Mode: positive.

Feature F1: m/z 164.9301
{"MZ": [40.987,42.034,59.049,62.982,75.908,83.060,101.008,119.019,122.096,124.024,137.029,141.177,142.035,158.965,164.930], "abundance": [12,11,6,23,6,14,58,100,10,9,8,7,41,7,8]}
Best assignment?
Unknown. The spectrum may be mixed. Retention 12.1 min. Collision energy 35.

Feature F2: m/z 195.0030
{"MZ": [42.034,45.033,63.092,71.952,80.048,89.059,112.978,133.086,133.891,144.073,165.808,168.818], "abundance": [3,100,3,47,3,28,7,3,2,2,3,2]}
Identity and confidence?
Not annotated. The spectrum may be mixed. Retention 12.1 min. Collision energy 35.

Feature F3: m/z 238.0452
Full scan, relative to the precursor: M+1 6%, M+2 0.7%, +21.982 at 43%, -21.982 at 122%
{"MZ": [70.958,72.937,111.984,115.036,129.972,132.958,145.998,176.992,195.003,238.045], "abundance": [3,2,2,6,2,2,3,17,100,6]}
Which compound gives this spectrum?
Tentatively glycerol-3-phosphoethanolamine, NCCOP(=O)(O)OCC(O)CO (C5H14NO6P, [M+Na]+). (p = 0.60). Retention 12.0 min. Collision energy 35.
Chance of each structure for C5H14NO6P [M+Na]+: glycerol-3-phosphoethanolamine, NCCOP(=O)(O)OCC(O)CO: 0.60 | none of these: 0.40
Assigned peaks: m/z 115.036 C3H8NaO3+ | m/z 176.992 C3H7NaO5P+ | m/z 195.003 C3H9NaO6P+ | m/z 238.045 C5H14NNaO6P+ precursor

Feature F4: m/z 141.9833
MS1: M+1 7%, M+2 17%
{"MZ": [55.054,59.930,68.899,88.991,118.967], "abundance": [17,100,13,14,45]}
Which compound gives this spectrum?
Reads as inorganic or metal-containing ion. (p = 0.65). Retention 12.2 min. Collision energy 35.

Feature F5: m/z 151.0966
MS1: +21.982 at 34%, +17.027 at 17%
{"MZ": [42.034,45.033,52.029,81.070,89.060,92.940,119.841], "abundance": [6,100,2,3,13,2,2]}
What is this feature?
Tentatively Triethylene glycol, OCCOCCOCCO (C6H14O4, [M+H]+). (p = 0.52). Retention 11.9 min. Collision energy 35.
Chance of each structure for C6H14O4 [M+H]+: Triethylene glycol, OCCOCCOCCO: 0.52 | none of these: 0.48
Assigned peaks: m/z 45.033 C2H5O+ | m/z 89.060 C4H9O2+

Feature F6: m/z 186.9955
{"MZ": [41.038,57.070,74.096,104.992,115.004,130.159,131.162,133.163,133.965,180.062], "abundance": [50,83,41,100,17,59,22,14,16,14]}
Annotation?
Unassigned. Retention 12.1 min. Collision energy 35.

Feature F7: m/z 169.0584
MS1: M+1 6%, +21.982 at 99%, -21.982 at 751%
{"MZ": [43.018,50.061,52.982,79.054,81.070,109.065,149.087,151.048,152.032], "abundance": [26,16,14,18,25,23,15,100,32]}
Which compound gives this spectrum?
[M+Na]+ of C5H10N2O3, probably Glutamine, NC(=O)CCC(N)C(=O)O. (p = 0.86). Retention 11.9 min. Collision energy 35.
Chance of each structure for C5H10N2O3 [M+Na]+: Glutamine, NC(=O)CCC(N)C(=O)O: 0.86 | none of these: 0.14
Assigned peaks: m/z 43.018 C2H3O+ | m/z 151.048 C5H8N2NaO2+ | m/z 152.032 C5H7NNaO3+

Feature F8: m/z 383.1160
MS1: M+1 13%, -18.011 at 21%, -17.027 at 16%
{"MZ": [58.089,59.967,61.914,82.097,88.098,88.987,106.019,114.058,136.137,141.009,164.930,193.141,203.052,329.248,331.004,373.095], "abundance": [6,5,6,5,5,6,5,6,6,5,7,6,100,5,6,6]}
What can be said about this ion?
Ion formula probably C12H24NaO12+. (p = 0.76). Retention 12.0 min. Collision energy 35.
Assigned peaks: m/z 88.987 C2HO4+ | m/z 203.052 C6H12NaO6+

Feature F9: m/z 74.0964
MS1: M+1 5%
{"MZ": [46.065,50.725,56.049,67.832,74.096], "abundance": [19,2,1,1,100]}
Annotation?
The ion is C4H12N+. Likely class: Organonitrogen compounds. Possibly formed in the source. (p = 1.00). Retention 12.0 min. Collision energy 35.
Assigned peaks: m/z 46.065 C2H8N+ | m/z 74.096 C4H12N+ precursor

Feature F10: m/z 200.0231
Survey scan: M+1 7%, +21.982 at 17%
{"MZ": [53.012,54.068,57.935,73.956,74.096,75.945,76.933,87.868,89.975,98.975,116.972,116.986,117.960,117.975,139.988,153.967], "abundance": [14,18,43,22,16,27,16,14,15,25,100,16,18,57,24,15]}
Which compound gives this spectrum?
Reads as inorganic or metal-containing ion. (p = 0.80). Retention 12.1 min. Collision energy 35.

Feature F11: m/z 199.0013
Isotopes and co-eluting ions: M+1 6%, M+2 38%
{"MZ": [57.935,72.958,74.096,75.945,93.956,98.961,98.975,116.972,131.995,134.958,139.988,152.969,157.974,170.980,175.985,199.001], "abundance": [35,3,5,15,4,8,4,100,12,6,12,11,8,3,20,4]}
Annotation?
Reads as inorganic or metal-containing ion. (p = 0.80). Retention 12.2 min. Collision energy 35.

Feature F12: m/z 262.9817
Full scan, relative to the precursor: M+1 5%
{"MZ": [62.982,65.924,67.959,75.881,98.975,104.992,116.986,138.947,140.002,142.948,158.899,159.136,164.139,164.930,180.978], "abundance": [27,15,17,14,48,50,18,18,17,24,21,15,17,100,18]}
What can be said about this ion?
Reads as inorganic or metal-containing ion. (p = 0.65). Retention 12.2 min. Collision energy 35.

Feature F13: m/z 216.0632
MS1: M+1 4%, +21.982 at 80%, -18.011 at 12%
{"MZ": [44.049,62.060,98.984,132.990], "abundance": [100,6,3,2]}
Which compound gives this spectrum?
[M+H]+ of C5H14NO6P, probably glycerol-3-phosphoethanolamine, NCCOP(=O)(O)OCC(O)CO. (p = 0.77). Retention 12.0 min. Collision energy 35.
Chance of each structure for C5H14NO6P [M+H]+: glycerol-3-phosphoethanolamine, NCCOP(=O)(O)OCC(O)CO: 0.77 | none of these: 0.23
Assigned peaks: m/z 44.049 C2H6N+ | m/z 62.060 C2H8NO+

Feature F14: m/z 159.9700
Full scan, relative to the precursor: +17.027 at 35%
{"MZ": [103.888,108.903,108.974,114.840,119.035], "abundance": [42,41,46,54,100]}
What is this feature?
Reads as inorganic or metal-containing ion. (p = 0.65). Retention 12.2 min. Collision energy 35.

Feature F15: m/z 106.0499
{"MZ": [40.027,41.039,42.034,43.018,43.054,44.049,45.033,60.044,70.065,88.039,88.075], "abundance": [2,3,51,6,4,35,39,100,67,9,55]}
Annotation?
[M+H]+ of C3H7NO3, probably SERINE, NC(CO)C(=O)O. (p = 0.88) The spectrum may be mixed. Retention 11.9 min. Collision energy 35.
Chance of each structure for C3H7NO3 [M+H]+: SERINE, NC(CO)C(=O)O: 0.88 | none of these: 0.12
Assigned peaks: m/z 42.034 C2H4N+ | m/z 43.018 C2H3O+ | m/z 44.049 C2H6N+ | m/z 45.033 C2H5O+ | m/z 60.044 C2H6NO+ | m/z 88.039 C3H6NO2+

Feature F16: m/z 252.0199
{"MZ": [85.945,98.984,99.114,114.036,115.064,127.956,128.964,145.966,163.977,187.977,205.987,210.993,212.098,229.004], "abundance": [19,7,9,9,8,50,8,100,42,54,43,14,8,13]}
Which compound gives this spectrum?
Reads as inorganic or metal-containing ion. (p = 0.80). Retention 12.1 min. Collision energy 35.

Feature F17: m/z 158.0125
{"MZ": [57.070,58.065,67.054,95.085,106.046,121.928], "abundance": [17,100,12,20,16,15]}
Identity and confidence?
Not annotated. The spectrum may be mixed. Retention 12.3 min. Collision energy 35.

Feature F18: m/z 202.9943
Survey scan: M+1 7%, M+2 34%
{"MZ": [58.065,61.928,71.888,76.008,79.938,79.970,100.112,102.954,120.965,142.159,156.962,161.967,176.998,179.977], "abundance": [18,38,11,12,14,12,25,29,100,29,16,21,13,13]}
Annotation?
Reads as inorganic or metal-containing ion. (p = 0.80). Retention 12.1 min. Collision energy 35.

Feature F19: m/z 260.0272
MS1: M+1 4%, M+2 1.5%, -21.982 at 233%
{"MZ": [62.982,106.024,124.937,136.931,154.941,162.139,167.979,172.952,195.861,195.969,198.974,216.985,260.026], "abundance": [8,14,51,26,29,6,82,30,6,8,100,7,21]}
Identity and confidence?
Reads as inorganic or metal-containing ion. (p = 0.80). Retention 12.0 min. Collision energy 35.

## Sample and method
Organism: Homo sapiens
MS platform: Thermo Orbitrap Fusion Lumos Tribrid
Study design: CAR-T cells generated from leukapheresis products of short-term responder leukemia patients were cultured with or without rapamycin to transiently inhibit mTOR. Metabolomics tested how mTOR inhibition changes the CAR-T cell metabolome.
Material: CAR-T cells
Treatment: rapamycin (mTOR inhibitor)
Method: HILIC positive mode
Health: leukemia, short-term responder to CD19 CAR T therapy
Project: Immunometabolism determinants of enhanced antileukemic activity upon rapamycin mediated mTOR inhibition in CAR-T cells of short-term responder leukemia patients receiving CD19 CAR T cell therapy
